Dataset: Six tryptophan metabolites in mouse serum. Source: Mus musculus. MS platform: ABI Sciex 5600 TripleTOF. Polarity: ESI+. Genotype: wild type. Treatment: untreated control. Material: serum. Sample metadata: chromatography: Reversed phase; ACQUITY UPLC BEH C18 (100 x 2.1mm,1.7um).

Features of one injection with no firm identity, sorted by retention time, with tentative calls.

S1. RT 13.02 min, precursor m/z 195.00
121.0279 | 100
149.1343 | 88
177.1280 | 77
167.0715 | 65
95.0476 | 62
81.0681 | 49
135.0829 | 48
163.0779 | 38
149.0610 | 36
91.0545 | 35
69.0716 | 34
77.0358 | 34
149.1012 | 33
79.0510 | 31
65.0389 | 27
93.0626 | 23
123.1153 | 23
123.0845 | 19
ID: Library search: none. No formula scored well.

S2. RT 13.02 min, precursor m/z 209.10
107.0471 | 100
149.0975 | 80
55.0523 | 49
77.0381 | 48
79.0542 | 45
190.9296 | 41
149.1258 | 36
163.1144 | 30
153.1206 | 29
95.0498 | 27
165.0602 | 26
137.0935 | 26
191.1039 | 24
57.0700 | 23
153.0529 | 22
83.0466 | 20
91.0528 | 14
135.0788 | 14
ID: Reads as inorganic or metal-containing ion. This scan alone may not settle the call.

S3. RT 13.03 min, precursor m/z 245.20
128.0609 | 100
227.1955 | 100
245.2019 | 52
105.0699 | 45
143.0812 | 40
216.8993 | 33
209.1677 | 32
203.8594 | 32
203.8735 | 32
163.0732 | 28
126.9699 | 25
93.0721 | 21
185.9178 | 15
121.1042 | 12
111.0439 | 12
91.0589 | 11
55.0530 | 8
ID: Reads as inorganic or metal-containing ion. This scan alone may not settle the call.

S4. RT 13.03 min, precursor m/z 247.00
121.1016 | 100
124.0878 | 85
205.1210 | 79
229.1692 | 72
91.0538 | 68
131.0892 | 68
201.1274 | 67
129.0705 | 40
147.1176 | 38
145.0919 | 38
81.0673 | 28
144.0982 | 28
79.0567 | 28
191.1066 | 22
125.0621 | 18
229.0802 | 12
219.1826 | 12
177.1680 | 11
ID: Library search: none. No formula scored well.

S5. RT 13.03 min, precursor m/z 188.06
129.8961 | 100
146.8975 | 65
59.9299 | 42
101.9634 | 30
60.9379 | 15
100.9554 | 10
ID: Reads as inorganic or metal-containing ion.

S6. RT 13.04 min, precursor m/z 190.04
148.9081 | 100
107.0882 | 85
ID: Reads as inorganic or metal-containing ion. This scan alone may not settle the call.

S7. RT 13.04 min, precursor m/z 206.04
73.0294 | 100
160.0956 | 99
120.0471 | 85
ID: Reads as siloxane background ion. This scan alone may not settle the call.

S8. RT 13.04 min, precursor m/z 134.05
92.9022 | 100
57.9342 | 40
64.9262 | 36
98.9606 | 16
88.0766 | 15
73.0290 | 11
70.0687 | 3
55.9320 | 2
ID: Reads as inorganic or metal-containing ion.
